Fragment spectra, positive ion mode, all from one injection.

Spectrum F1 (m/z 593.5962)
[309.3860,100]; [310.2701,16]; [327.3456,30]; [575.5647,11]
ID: Tentative composition C38H77N2O2+. This scan alone may not settle the call. Much of the strong signal is not assigned to this ion. Observed at 1438 s.

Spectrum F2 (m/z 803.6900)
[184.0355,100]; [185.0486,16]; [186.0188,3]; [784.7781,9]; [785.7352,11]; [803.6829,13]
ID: Tentative composition C46H94N2O6P+. The selected precursor is its M+2 isotope peak. Observed at 1437 s.

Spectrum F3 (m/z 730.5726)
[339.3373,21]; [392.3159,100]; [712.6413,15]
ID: The ion is C41H81NO7P+. This scan alone may not settle the call. Observed at 1382 s.

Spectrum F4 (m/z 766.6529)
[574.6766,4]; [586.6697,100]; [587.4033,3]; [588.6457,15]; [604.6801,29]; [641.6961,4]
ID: The ion is C46H88NO7+. This scan alone may not settle the call. Much of the strong signal is not assigned to this ion. Observed at 1413 s.

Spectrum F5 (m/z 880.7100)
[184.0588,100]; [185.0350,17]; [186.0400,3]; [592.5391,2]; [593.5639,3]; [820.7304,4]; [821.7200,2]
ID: Tentative composition C52H99NO7P+. This scan alone may not settle the call. Observed at 1435 s.

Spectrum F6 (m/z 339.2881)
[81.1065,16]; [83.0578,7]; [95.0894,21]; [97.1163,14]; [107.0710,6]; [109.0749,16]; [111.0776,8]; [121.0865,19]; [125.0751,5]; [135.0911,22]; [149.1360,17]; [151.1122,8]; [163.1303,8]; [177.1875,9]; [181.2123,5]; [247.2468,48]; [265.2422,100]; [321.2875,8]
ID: The ion is C21H39O3+. This scan alone may not settle the call. Observed at 1405 s.

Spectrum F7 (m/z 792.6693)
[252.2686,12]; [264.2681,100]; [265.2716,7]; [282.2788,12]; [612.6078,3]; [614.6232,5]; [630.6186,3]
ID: Probably HexCer 42:2;O2, C48H91NO8, as [M+H-H2O]+. Observed at 1410 s.

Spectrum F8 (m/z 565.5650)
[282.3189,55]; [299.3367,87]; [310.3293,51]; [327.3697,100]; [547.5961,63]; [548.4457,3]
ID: The ion is C36H73N2O2+. This scan alone may not settle the call. Much of the strong signal is not assigned to this ion. Observed at 1372 s.

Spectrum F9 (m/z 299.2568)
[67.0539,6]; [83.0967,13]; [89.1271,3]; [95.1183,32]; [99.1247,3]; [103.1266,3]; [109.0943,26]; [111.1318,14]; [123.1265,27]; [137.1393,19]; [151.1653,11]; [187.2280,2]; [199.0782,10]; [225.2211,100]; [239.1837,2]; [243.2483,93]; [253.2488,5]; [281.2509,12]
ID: Likely formula C18H34O3 ([M+H]+, ion C18H35O3+). Observed at 1364 s.

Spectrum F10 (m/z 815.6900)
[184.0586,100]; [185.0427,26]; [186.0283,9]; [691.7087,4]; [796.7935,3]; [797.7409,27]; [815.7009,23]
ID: Tentative composition C47H94N2O6P+. The selected precursor is its M+2 isotope peak. Observed at 1383 s.

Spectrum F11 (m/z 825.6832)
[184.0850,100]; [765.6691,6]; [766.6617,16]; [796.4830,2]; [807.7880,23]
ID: Tentatively the lipid SM 43:3;O2 (C48H93N2O6P, [M+H]+). This scan alone may not settle the call. Observed at 1369 s.

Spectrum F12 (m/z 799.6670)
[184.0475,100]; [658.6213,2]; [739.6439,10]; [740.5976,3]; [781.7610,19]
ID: Tentative composition C46H92N2O6P+. This scan alone may not settle the call. Observed at 1385 s.

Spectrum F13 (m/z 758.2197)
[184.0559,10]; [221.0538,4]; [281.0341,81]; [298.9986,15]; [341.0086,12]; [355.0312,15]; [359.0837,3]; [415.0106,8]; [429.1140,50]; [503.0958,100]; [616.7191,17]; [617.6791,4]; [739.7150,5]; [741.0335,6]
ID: Reads as siloxane background ion. This scan alone may not settle the call. Observed at 1369 s.

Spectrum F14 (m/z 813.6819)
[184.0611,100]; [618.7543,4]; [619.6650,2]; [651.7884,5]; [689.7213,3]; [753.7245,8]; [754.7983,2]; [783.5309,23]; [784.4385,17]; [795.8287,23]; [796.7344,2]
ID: Tentative composition C47H94N2O6P+. Observed at 1432 s.

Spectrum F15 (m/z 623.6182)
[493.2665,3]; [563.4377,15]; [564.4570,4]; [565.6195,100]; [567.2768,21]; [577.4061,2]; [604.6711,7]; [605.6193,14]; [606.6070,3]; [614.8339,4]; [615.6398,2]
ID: Reads as inorganic or metal-containing ion. This scan alone may not settle the call. Observed at 1374 s.

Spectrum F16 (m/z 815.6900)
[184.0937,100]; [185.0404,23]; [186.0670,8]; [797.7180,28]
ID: Tentative composition C47H94N2O6P+. The selected precursor is its M+2 isotope peak. Observed at 1409 s.

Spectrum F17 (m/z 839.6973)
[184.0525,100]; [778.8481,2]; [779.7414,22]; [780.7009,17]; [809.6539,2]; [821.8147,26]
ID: Probably SM 44:3;O2, C49H95N2O6P, as [M+H]+. This scan alone may not settle the call. Observed at 1401 s.

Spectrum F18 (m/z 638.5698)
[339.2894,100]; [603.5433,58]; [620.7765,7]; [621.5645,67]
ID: Likely formula C39H72O5 ([M+NH4]+, ion C39H76NO5+). Observed at 1403 s.

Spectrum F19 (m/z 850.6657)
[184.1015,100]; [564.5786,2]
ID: Probably PC 42:3, C50H94NO8P, as [M+H-H2O]+. Observed at 1376 s.

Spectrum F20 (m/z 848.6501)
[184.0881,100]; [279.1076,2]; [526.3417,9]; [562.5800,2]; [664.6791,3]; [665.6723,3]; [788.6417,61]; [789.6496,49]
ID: Likely formula C50H90NO7P ([M+H]+, ion C50H91NO7P+). This scan alone may not settle the call. Observed at 1365 s.

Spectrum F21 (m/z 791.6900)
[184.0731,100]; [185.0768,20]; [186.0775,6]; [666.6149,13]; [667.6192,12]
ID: Tentatively the lipid PE-Cer 43:0;O2 (C45H93N2O6P, [M+H]+). The selected precursor is its M+2 isotope peak. Observed at 1421 s.

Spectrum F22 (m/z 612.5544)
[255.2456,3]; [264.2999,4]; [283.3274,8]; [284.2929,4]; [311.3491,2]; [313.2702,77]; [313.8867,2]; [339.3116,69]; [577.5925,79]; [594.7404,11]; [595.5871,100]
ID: Tentative composition C37H74NO5+. Observed at 1402 s.

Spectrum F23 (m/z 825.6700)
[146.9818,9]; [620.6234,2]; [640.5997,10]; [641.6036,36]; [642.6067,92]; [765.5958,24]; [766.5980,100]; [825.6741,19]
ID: Tentative composition C46H93N2NaO6P+. The selected precursor is its M+2 isotope peak. Observed at 1431 s.

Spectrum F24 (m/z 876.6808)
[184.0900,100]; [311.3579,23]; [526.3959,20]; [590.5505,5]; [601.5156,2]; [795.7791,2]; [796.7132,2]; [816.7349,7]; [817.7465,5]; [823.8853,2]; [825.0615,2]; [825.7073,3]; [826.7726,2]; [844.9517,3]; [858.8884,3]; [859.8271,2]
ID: Tentative composition C52H95NO7P+. This scan alone may not settle the call. Observed at 1429 s.

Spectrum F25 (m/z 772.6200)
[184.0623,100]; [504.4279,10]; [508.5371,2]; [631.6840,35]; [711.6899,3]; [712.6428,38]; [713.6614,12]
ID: Tentative composition C44H87NO7P+. This scan alone may not settle the call. Much of the strong signal is not assigned to this ion. Observed at 1367 s.

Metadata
Organism: Homo sapiens
Mass spectrometer: LTQ Velos ETD
Preparation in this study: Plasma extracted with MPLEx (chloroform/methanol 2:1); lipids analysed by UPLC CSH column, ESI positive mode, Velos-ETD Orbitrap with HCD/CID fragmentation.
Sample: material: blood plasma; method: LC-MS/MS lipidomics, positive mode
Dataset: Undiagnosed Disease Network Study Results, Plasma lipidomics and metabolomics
